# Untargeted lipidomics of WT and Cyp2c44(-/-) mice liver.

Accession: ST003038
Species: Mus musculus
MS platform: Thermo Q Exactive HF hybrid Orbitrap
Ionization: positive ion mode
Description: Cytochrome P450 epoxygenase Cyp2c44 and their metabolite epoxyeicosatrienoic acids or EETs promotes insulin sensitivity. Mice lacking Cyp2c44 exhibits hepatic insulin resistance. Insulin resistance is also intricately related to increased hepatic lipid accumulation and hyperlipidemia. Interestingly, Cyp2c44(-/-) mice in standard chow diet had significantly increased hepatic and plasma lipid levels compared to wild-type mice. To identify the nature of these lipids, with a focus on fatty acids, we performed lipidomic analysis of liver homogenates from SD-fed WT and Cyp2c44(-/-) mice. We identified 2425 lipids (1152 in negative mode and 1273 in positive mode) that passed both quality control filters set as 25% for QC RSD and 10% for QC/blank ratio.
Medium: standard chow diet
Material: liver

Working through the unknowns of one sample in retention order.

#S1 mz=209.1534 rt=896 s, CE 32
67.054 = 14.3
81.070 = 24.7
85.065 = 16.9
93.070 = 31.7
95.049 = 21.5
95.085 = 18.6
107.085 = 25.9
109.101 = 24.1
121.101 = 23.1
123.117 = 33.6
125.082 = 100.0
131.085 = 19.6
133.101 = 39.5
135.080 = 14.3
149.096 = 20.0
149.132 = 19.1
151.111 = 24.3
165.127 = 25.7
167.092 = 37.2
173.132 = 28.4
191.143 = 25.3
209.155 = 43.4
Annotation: Ion formula C13H21O2+; adduct and structure open.
Fragment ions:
- 67.054: C5H7+ (loss of C8H14O2)
- 81.070: C6H9+ (loss of C7H12O2)
- 85.065: C5H9O+ (loss of C8H12O)
- 93.070: C7H9+ (loss of C6H12O2)
- 95.049: C6H7O+ (loss of C7H14O)
- 95.085: C7H11+ (loss of C6H10O2)
- 107.085: C8H11+ (loss of C5H10O2)
- 109.101: C8H13+ (loss of C5H8O2)
- 131.085: C10H11+ (loss of C3H10O2)
- 133.101: C10H13+ (loss of C3H8O2)
- 135.080: C9H11O+ (loss of C4H10O)
- 149.096: C10H13O+ (loss of C3H8O)
- 149.132: C11H17+ (loss of C2H4O2)
- 151.111: C10H15O+ (loss of C3H6O)
- 165.127: C11H17O+ (loss of C2H4O)
- 173.132: C13H17+ (loss of 2 H2O)
- 191.143: C13H19O+ (loss of H2O)
- 209.155: precursor

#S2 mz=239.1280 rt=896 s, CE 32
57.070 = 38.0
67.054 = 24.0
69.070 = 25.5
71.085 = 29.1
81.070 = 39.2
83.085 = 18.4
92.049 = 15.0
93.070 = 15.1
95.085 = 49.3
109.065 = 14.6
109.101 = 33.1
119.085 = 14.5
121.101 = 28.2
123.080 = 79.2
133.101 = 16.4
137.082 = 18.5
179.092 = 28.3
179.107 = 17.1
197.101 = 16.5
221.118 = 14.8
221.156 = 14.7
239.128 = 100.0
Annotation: Formula candidates: C13H19O4+, score 0.93. If C13H19O4+: main product ions: 221.118 C13H17O3+, 179.107 C11H15O2+, 137.082 C5H13O4+, 133.101 C10H13+, 119.085 C9H11+, 109.101 C8H13+, 109.065 C7H9O+, 95.085 C7H11+, 93.070 C7H9+, 83.085 C6H11+, 81.070 C6H9+, 71.085 C5H11+, 69.070 C5H9+, 67.054 C5H7+, 57.070 C4H9+. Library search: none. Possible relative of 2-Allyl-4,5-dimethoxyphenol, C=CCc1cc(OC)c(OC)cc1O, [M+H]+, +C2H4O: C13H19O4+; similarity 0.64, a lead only. The spectrum may be mixed.

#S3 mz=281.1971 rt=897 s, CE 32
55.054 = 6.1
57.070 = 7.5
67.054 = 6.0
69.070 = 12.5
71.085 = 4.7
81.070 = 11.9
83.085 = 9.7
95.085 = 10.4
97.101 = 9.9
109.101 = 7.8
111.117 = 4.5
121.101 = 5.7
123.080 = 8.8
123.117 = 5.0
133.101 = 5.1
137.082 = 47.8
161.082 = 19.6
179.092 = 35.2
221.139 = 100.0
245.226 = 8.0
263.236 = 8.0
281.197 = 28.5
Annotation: Low-mass fragments fit 133.101 C10H13+, 109.101 C8H13+, 97.101 C7H13+, 95.085 C7H11+, 83.085 C6H11+, 81.070 C6H9+, 69.070 C5H9+, 67.054 C5H7+, 57.070 C4H9+, 55.054 C4H7+. Formula candidates: C14H25N4O2+, score 0.27. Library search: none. The spectrum may be mixed.

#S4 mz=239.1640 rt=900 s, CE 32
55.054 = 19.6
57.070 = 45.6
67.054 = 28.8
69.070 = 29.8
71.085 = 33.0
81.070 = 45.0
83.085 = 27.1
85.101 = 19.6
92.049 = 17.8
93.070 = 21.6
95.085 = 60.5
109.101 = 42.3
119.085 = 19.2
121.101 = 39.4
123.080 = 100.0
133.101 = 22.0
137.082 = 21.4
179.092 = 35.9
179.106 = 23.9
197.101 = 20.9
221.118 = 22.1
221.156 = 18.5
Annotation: Formula candidates: C14H23O3+, score 0.87. If C14H23O3+: fragment formulas: 179.106 C11H15O2+, 133.101 C10H13+, 119.085 C9H11+, 109.101 C8H13+, 95.085 C7H11+, 93.070 C7H9+, 85.101 C6H13+, 83.085 C6H11+, 81.070 C6H9+, 71.085 C5H11+, 69.070 C5H9+, 67.054 C5H7+, 57.070 C4H9+, 55.054 C4H7+. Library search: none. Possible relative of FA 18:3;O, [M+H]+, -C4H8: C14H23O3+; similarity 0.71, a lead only. The spectrum may be mixed.

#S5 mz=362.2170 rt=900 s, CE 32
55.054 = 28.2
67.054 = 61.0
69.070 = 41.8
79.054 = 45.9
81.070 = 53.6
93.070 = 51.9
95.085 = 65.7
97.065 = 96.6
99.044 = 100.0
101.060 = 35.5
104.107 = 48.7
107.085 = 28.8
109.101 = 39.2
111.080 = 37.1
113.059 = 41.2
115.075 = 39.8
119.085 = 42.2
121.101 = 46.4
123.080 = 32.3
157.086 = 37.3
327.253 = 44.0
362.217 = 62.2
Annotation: Ion formula probably C17H32NO7+. The call may need more than this one scan. The spectrum may be mixed.
Fragment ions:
- 55.054: C4H7+
- 67.054: C5H7+
- 69.070: C5H9+
- 79.054: C6H7+
- 81.070: C6H9+
- 93.070: C7H9+
- 95.085: C7H11+
- 97.065: C6H9O+
- 99.044: C5H7O2+
- 101.060: C5H9O2+
- 107.085: C8H11+
- 109.101: C8H13+
- 111.080: C7H11O+
- 113.059: C6H9O2+
- 115.075: C6H11O2+
- 119.085: C9H11+
- 157.086: C8H13O3+
- 362.217: precursor

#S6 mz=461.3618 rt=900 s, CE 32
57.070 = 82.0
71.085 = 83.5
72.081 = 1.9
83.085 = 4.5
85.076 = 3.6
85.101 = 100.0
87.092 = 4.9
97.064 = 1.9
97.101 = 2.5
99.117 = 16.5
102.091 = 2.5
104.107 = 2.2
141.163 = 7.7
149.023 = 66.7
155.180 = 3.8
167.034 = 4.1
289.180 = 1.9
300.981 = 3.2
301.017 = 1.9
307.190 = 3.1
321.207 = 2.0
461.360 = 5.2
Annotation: Tentatively CC(C)CCCCCCCCOC(=O)c1ccccc1C(=O)OCCCCCCCC(C)C or a related isomer (C29H48O4, [M+H]+).
Chance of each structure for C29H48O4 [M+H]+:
- CC(C)CCCCCCCCOC(=O)c1ccccc1C(=O)OCCCCCCCC(C)C: 8%
- 1-O-decyl 2-O-undecyl benzene-1,2-dicarboxylate, CCCCCCCCCCCOC(=O)c1ccccc1C(=O)OCCCCCCCCCC: 8%
- CC(C)CCCCCCCCCCOC(=O)c1ccccc1C(=O)OCCCCCC(C)C: 5%
- 1-O-decyl 2-O-(9-methyldecyl) benzene-1,2-dicarboxylate, CCCCCCCCCCOC(=O)c1ccccc1C(=O)OCCCCCCCCC(C)C: 4%
- 2-O-(8-methylnonyl) 1-O-undecyl benzene-1,2-dicarboxylate, CCCCCCCCCCCOC(=O)c1ccccc1C(=O)OCCCCCCCC(C)C: 3%
- none of these: 72%
Fragment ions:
- 57.070: C4H9+
- 71.085: C5H11+
- 83.085: C6H11+
- 85.101: C6H13+
- 99.117: C7H15+
- 141.163: C10H21+
- 149.023: C8H5O3+
- 167.034: C8H7O4+
- 461.360: precursor
